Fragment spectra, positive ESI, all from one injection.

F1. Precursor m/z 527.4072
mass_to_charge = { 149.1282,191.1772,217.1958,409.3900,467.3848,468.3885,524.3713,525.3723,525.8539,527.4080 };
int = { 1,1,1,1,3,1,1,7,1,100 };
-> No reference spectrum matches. No formula scored well. Neutral losses: C2H4O2 to 467.3848. Low-mass fragments fit 149.1282 C6H17N2O2+. Retention time: 7.6 min.

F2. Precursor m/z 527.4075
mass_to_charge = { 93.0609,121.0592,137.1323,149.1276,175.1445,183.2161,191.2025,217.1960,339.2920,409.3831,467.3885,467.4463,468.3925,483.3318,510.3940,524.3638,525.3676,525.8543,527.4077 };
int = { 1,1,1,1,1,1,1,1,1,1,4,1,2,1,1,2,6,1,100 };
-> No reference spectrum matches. No formula scored well. Low-mass fragments fit 149.1276 C6H17N2O2+, 137.1323 C10H17+. Retention time: 7.6 min.

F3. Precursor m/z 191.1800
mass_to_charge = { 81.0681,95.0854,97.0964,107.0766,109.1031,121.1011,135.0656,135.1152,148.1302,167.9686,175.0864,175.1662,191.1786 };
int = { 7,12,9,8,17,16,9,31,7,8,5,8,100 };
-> Tentative composition C14H23+. Retention time: 7.7 min.

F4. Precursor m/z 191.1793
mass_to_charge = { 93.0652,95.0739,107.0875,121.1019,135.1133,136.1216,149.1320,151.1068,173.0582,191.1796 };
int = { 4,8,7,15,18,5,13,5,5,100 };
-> Composition C14H23+; not identified further. A better scan would help confirm this. Retention time: 7.7 min.

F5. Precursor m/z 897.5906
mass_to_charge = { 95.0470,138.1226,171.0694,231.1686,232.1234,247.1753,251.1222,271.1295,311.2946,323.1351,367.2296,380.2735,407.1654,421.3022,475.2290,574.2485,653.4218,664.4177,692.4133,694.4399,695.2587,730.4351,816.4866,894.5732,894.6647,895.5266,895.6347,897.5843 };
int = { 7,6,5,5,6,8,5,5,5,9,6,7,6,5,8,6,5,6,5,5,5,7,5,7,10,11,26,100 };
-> Tentative composition C44H90KO15+. This ion alone may not settle the call. Retention time: 7.7 min.

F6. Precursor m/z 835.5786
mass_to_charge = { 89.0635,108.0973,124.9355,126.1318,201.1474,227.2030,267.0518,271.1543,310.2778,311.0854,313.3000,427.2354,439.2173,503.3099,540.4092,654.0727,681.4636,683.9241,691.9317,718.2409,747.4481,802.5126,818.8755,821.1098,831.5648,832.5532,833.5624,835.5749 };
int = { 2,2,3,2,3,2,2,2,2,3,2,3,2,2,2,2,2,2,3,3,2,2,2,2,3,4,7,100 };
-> Tentative composition C42H84NaO14+. This ion alone may not settle the call. Retention time: 7.8 min.

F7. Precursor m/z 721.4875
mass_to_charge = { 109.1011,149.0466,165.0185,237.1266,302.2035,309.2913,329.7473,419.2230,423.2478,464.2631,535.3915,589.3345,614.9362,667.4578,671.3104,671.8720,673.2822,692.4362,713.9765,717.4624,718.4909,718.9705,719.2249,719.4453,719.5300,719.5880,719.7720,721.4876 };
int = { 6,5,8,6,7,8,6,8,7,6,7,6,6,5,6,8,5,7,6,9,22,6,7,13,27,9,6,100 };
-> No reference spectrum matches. No formula scored well. Low-mass fragments fit 109.1011 C8H13+. Retention time: 7.8 min.

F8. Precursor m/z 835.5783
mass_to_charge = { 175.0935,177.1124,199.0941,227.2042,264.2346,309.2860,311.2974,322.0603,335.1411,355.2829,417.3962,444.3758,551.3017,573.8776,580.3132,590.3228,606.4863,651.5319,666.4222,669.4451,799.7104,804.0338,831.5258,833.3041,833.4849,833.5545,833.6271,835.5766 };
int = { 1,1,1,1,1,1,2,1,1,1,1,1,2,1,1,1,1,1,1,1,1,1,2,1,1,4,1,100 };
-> Tentative composition C42H84NaO14+. This ion alone may not settle the call. Retention time: 7.8 min.

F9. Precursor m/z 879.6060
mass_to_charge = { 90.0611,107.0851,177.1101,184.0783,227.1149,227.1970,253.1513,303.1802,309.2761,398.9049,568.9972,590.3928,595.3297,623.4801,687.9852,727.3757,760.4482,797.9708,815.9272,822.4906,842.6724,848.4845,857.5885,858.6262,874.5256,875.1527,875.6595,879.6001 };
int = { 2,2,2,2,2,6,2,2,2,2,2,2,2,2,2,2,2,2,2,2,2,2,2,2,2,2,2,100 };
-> Tentative composition C44H88NaO15+. This ion alone may not settle the call. Retention time: 7.8 min.

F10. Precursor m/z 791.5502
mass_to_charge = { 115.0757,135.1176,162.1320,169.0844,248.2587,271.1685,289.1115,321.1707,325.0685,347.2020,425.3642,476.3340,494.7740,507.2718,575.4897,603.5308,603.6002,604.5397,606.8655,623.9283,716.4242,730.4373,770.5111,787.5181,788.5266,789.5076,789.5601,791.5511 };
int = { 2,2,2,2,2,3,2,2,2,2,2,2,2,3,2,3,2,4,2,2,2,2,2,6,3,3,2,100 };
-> Tentative composition C41H80N2O10P+. A better scan would help confirm this. Retention time: 7.8 min.

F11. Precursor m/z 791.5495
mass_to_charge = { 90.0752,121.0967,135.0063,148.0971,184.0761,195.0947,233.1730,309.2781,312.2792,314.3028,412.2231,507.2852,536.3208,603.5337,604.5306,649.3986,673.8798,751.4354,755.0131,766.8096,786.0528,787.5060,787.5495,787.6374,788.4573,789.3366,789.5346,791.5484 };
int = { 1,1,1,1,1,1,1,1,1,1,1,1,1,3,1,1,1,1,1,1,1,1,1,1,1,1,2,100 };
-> Composition C40H80NaO13+; not identified further. This ion alone may not settle the call. Retention time: 7.9 min.

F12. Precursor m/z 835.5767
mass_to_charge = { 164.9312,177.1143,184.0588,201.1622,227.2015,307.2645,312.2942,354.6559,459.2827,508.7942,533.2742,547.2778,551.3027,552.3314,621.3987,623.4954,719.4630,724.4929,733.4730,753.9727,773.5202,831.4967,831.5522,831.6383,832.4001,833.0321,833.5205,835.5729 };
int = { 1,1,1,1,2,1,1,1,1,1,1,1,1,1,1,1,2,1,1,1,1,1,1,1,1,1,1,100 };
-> Tentative composition C42H84NaO14+. This ion alone may not settle the call. Retention time: 7.9 min.

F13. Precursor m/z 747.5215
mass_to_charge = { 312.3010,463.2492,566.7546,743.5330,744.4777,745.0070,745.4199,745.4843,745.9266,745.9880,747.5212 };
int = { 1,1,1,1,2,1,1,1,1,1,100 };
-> Tentative composition C38H76NaO12+. A better scan would help confirm this. Retention time: 7.9 min.

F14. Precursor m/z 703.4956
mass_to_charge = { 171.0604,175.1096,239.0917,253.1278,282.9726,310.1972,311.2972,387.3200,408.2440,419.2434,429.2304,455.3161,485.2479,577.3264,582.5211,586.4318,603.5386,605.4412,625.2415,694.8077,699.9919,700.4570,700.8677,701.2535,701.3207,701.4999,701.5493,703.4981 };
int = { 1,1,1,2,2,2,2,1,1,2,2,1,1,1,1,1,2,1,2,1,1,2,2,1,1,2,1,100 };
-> Tentative composition C36H72NaO11+. A better scan would help confirm this. Retention time: 7.9 min.

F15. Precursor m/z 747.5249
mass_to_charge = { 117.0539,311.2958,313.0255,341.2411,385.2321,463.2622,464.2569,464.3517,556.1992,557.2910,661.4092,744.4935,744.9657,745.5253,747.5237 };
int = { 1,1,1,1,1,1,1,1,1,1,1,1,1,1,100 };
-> Tentative composition C38H76NaO12+. A better scan would help confirm this. Retention time: 7.9 min.

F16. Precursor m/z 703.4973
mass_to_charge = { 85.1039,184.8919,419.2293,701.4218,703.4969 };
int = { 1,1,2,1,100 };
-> Composition C36H72NaO11+; not identified further. A better scan would help confirm this. Retention time: 7.9 min.

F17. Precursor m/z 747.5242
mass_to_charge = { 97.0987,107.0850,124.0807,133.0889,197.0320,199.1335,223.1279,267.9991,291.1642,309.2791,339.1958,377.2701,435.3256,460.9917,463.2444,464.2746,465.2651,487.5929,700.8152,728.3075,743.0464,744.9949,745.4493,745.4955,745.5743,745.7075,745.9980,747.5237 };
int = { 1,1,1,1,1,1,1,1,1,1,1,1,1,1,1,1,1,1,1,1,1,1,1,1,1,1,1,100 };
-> Tentative composition C38H76NaO12+. A better scan would help confirm this. Retention time: 7.9 min.

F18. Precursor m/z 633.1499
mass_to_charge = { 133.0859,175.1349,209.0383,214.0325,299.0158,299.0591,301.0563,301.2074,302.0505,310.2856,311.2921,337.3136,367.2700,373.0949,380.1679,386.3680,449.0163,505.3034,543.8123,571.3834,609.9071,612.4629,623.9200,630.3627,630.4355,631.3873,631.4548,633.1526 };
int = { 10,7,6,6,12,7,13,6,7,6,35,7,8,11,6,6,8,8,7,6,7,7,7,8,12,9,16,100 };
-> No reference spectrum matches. No formula scored well. Low-mass fragments fit 133.0859 C6H13O3+. Retention time: 8.0 min.

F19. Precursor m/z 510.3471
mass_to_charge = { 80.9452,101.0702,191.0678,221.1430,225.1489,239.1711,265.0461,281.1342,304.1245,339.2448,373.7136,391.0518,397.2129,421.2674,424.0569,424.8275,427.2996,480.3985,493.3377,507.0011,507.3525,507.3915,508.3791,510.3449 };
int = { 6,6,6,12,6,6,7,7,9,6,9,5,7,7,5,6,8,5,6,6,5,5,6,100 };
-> Tentative composition C25H54NO5P2+. A better scan would help confirm this. Retention time: 8.1 min.
